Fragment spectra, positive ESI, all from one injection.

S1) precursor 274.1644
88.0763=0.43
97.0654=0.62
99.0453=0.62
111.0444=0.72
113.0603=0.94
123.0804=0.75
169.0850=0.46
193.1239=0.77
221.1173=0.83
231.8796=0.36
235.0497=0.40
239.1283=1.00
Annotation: Ion formula probably C13H24NO5+. Estimated probability 0.78. RT = 9.1 min Energy setting: 30.
Assigned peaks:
- 239.1283 = C13H19O4+ (H2O + NH3 lost)
- 221.1173 = C13H17O3+ (2 H2O + NH3 lost)
- 193.1239 = C12H17O2+ (CH7NO3 lost)
- 123.0804 = C8H11O+
- 113.0603 = C6H9O2+
- 111.0444 = C6H7O2+
- 99.0453 = C5H7O2+
- 97.0654 = C6H9O+
- 88.0763 = C4H10NO+

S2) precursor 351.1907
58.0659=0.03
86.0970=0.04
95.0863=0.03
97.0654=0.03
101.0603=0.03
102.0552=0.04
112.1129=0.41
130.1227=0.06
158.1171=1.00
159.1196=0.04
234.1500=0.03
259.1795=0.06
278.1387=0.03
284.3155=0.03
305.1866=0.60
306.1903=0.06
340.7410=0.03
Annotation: C18H27N2O5+; most likely C18H26N2O5 as [M+H]+. No structure assigned. Likely class: Carboxylic acids and derivatives. Estimated probability 1.00. RT = 9.2 min Energy setting: 30.
Assigned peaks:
- 305.1866 = C17H25N2O3+ (CH2O2 lost)
- 130.1227 = C7H16NO+
- 112.1129 = C7H14N+
- 86.0970 = C5H12N+
Ranked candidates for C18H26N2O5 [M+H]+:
- CC(C)CC(NC(C)C(=O)NC(Cc1ccccc1)C(=O)O)C(=O)O, p=0.45
- CC(C)CC(NC(C)C(=O)O)C(=O)NC(Cc1ccccc1)C(=O)O, p=0.12
- CCC(C)C(NC(C)C(=O)NC(Cc1ccccc1)C(=O)O)C(=O)O (in silico), p=0.05
- none of these, p=0.38

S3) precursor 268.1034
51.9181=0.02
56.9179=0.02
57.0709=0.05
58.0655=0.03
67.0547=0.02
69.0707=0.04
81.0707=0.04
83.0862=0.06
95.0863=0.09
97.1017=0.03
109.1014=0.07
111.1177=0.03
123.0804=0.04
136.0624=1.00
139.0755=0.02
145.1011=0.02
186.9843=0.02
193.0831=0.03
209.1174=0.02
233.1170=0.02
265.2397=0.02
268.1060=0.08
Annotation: [M+H]+ of C10H13N5O4; probably Adenosine, Nc1ncnc2c1ncn2C1OC(CO)C(O)C1O or a near isomer. Likely class: Purine nucleosides. Estimated probability 0.78. RT = 9.4 min Energy setting: 30.
Assigned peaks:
- 268.1060 = precursor
- 136.0624 = C5H6N5+
- 95.0863 = C7H11+
- 83.0862 = C6H11+
- 81.0707 = C6H9+
- 57.0709 = C4H9+
Ranked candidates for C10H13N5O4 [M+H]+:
- Adenosine, Nc1ncnc2c1ncn2C1OC(CO)C(O)C1O, p=0.39
- none of these, p=0.61

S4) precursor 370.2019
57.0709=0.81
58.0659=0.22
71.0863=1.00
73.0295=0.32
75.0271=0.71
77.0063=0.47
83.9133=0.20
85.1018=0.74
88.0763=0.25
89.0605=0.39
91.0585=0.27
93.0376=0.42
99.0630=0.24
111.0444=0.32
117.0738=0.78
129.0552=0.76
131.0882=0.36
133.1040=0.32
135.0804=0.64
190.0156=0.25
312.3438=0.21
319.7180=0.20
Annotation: By mass alone: 129.0552 C6H9O3+, 111.0444 C6H7O2+, 89.0605 C4H9O2+, 88.0763 C4H10NO+, 85.1018 C6H13+, 71.0863 C5H11+. RT = 9.4 min Energy setting: 30.

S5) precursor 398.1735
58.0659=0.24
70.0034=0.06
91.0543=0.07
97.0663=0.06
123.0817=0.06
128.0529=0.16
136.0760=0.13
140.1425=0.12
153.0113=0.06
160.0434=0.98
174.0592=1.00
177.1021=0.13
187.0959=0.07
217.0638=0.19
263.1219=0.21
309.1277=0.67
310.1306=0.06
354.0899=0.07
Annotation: Formula candidates: C18H28N3O5S+ 0.48. By mass alone: 136.0760 C8H10NO+, 91.0543 C7H7+. RT = 9.6 min Energy setting: 30.

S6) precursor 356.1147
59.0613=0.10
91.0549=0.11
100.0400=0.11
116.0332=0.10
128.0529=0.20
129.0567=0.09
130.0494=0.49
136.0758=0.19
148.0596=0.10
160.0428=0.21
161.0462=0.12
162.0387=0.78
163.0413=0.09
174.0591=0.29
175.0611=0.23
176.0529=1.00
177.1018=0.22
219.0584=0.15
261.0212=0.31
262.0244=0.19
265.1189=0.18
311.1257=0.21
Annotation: Precursor loses C6H12O6 to 176.0529. By mass alone: 136.0758 C8H10NO+, 100.0400 C4H6NO2+, 91.0549 C7H7+. RT = 9.6 min Energy setting: 30.

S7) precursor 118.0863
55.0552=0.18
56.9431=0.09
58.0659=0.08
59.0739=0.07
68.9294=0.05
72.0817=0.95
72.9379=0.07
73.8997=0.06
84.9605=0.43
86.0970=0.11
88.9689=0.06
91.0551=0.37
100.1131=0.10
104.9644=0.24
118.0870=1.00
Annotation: Composition C5H12NO2+; not identified further. RT = 9.7 min Energy setting: 30.

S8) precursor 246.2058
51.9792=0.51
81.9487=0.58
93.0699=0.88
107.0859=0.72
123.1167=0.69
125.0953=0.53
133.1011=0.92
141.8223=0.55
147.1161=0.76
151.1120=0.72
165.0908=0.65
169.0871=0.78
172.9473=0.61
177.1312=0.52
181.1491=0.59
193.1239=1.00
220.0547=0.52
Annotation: Ion formula probably C13H28NO3+. This scan alone may not settle the call. RT = 9.8 min Energy setting: 30.

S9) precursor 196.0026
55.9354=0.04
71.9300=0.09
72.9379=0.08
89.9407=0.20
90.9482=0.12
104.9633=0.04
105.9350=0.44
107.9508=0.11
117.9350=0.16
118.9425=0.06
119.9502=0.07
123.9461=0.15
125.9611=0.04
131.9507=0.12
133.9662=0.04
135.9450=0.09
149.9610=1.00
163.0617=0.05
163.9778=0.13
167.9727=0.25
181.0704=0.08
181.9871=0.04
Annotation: Likely inorganic or metal-containing ion. Estimated probability 0.80. RT = 9.8 min Energy setting: 30.

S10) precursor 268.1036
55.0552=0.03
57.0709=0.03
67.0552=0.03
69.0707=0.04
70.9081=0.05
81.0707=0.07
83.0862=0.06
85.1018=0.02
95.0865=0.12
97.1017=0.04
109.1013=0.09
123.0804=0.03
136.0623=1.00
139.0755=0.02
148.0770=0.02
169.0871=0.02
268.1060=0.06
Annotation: [M+H]+ of C10H13N5O4; probably Adenosine, Nc1ncnc2c1ncn2C1OC(CO)C(O)C1O or a near isomer. Likely class: Purine nucleosides. Estimated probability 0.78. RT = 9.9 min Energy setting: 30.
Assigned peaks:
- 268.1060 = precursor
- 136.0623 = C5H6N5+
- 95.0865 = C7H11+
- 83.0862 = C6H11+
- 81.0707 = C6H9+
Ranked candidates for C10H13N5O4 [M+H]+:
- Adenosine, Nc1ncnc2c1ncn2C1OC(CO)C(O)C1O, p=0.39
- none of these, p=0.61

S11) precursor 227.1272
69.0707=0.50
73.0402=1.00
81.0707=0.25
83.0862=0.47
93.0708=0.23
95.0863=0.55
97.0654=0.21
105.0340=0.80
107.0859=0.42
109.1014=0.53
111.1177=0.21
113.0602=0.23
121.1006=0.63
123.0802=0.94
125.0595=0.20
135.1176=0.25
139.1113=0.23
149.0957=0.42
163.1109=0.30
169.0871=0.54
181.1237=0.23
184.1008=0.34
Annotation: C12H19O4+; most likely C12H18O4 as [M+H]+. No structure assigned. Estimated probability 0.97. RT = 11.0 min Energy setting: 30.
Assigned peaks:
- 181.1237 = C11H17O2+ (CH2O2 lost)
- 169.0871 = C9H13O3+ (C3H6O lost)
- 149.0957 = C10H13O+ (C2H6O3 lost)
- 139.1113 = C9H15O+ (C3H4O3 lost)
- 135.1176 = C10H15+ (C2H4O4 lost)
- 125.0595 = C7H9O2+
- 123.0802 = C8H11O+
- 113.0602 = C6H9O2+
- 111.1177 = C8H15+
- 109.1014 = C8H13+
- 107.0859 = C8H11+
- 105.0340 = C7H5O+
- 97.0654 = C6H9O+
- 95.0863 = C7H11+
- 93.0708 = C7H9+
- 83.0862 = C6H11+
- 81.0707 = C6H9+
- 69.0707 = C5H9+

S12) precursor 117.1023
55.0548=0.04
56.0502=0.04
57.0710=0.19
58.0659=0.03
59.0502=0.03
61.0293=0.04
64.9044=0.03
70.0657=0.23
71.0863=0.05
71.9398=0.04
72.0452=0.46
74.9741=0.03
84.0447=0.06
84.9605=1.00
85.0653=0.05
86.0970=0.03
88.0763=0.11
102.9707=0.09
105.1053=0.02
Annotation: C5H13N2O+; most likely C5H12N2O as [M+H]+. No structure assigned. Estimated probability 0.86. RT = 11.7 min Energy setting: 30.
Assigned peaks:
- 88.0763 = C4H10NO+ (CH3N lost)
- 72.0452 = C3H6NO+ (C2H7N lost)
- 70.0657 = C4H8N+ (CH5NO lost)
- 57.0710 = C4H9+ (CH4N2O lost)
- 55.0548 = C4H7+ (CH6N2O lost)
Ranked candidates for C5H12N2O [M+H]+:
- Tetramethylurea, CN(C)C(=O)N(C)C, p=0.37
- none of these, p=0.63

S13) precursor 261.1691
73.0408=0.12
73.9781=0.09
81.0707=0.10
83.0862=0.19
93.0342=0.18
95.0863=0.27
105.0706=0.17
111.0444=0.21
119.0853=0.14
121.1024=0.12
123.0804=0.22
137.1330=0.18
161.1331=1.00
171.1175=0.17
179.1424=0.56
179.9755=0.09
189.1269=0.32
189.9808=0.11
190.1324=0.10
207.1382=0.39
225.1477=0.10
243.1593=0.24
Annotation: [M+H]+ of C13H24O5; a weak lead is 3-hydroxytridecanedioic acid, O=C(O)CCCCCCCCCC(O)CC(=O)O or something close to it. Estimated probability 0.50. RT = 12.1 min Energy setting: 30.
Assigned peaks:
- 243.1593 = C13H23O4+ (H2O lost)
- 207.1382 = C13H19O2+ (3 H2O lost)
- 171.1175 = C13H15+ (H10O5 lost)
- 161.1331 = C12H17+
- 137.1330 = C10H17+
- 123.0804 = C8H11O+
- 121.1024 = C9H13+
- 119.0853 = C9H11+
- 111.0444 = C6H7O2+
- 105.0706 = C8H9+
- 95.0863 = C7H11+
- 93.0342 = C6H5O+
- 83.0862 = C6H11+
- 81.0707 = C6H9+
Ranked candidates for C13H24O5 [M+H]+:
- 3-hydroxytridecanedioic acid, O=C(O)CCCCCCCCCC(O)CC(=O)O, p=0.38
- 2-hydroxytridecanedioic acid, O=C(O)CCCCCCCCCCC(O)C(=O)O, p=0.04
- none of these, p=0.58

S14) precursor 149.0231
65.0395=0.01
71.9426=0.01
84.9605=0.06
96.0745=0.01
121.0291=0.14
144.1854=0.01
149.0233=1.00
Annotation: Ion formula probably C8H5O3+. Possibly formed in the source. Estimated probability 0.65. RT = 12.3 min Energy setting: 30.
Assigned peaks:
- 149.0233 = precursor
- 121.0291 = C7H5O2+ (CO lost)
- 65.0395 = C5H5+ (C3O3 lost)

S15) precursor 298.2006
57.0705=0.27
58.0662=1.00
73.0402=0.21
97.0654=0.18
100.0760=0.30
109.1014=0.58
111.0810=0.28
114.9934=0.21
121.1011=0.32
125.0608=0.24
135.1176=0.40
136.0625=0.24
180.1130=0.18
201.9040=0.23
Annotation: Ion formula probably C16H28NO4+. Estimated probability 0.89. RT = 12.5 min Energy setting: 30.
Assigned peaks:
- 135.1176 = C10H15+
- 125.0608 = C7H9O2+
- 121.1011 = C9H13+
- 111.0810 = C7H11O+
- 109.1014 = C8H13+
- 100.0760 = C5H10NO+
- 97.0654 = C6H9O+
- 58.0662 = C3H8N+
- 57.0705 = C4H9+

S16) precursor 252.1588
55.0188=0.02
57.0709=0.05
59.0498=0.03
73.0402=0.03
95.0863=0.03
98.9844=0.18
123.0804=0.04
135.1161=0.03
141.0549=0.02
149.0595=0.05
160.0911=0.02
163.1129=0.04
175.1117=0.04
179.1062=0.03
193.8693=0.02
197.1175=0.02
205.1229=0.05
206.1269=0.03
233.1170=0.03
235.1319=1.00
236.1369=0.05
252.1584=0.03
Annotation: C14H22NO3+; most likely C14H18O3 as [M+NH4]+. No structure assigned. RT = 12.6 min Energy setting: 30.

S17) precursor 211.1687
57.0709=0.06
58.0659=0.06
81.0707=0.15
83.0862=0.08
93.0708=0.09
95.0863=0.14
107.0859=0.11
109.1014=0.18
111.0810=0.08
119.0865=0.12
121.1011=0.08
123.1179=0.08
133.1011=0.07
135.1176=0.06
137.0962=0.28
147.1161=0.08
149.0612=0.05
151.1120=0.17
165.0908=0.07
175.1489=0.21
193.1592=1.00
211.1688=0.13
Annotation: C13H23O2+; most likely C13H22O2 as [M+H]+. No structure assigned. Estimated probability 0.79. RT = 12.6 min Energy setting: 30.
Assigned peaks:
- 211.1688 = precursor
- 193.1592 = C13H21O+ (H2O lost)
- 175.1489 = C13H19+ (2 H2O lost)
- 151.1120 = C10H15O+ (C3H8O lost)
- 137.0962 = C9H13O+ (C4H10O lost)
- 135.1176 = C10H15+ (C3H8O2 lost)
- 133.1011 = C10H13+ (C3H10O2 lost)
- 123.1179 = C9H15+ (C4H8O2 lost)
- 121.1011 = C9H13+ (C4H10O2 lost)
- 111.0810 = C7H11O+
- 109.1014 = C8H13+
- 107.0859 = C8H11+
- 95.0863 = C7H11+
- 93.0708 = C7H9+
- 83.0862 = C6H11+
- 81.0707 = C6H9+
- 57.0709 = C4H9+

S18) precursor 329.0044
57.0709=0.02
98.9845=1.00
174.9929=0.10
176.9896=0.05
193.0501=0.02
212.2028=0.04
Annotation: Formula candidates: C12H10O9P+ 0.50. RT = 12.6 min Energy setting: 30.

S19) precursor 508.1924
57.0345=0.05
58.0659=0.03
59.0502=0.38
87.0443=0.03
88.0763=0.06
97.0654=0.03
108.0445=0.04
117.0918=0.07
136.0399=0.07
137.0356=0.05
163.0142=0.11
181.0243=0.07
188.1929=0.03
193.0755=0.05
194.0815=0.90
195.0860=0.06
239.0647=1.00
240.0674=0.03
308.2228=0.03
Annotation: By mass alone: 117.0918 C6H13O2+, 88.0763 C4H10NO+. RT = 12.8 min Energy setting: 30.

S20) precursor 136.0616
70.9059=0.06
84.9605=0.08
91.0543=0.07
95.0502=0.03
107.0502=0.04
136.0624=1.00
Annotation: Composition C5H6N5+; not identified further. This scan alone may not settle the call. RT = 12.9 min Energy setting: 30.

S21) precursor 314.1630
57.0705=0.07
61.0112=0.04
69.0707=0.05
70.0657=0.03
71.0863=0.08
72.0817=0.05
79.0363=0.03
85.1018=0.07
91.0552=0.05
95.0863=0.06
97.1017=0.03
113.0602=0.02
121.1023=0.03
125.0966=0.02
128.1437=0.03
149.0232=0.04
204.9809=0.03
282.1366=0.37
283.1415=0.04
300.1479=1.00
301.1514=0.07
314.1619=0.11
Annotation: By mass alone: 95.0863 C7H11+, 85.1018 C6H13+, 71.0863 C5H11+, 69.0707 C5H9+, 57.0705 C4H9+. RT = 12.9 min Energy setting: 30.

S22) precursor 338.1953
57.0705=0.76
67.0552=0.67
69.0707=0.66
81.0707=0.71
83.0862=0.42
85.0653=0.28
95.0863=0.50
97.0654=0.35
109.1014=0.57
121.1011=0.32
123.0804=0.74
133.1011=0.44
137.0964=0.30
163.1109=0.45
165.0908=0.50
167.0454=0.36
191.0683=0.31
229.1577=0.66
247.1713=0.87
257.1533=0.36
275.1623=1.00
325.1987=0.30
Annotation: Ion formula probably C18H28NO5+. Estimated probability 0.70. RT = 13.3 min Energy setting: 30.
Assigned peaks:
- 165.0908 = C10H13O2+
- 137.0964 = C9H13O+
- 133.1011 = C10H13+
- 123.0804 = C8H11O+
- 121.1011 = C9H13+
- 109.1014 = C8H13+
- 97.0654 = C6H9O+
- 95.0863 = C7H11+
- 85.0653 = C5H9O+
- 83.0862 = C6H11+
- 81.0707 = C6H9+
- 69.0707 = C5H9+
- 67.0552 = C5H7+
- 57.0705 = C4H9+

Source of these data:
Organism or sample type: Homo sapiens
Mass spectrometer: Agilent 6545 QTOF
This injection: genotype: control (empty vector); strain: MDA-MB-231; extract: 80% methanol; material: breast cancer cells; chromatography: Reversed phase; Agilent InfityLab Poroshell 120 SB-C18 (100 x 2.1mm, 2.7um)
Project: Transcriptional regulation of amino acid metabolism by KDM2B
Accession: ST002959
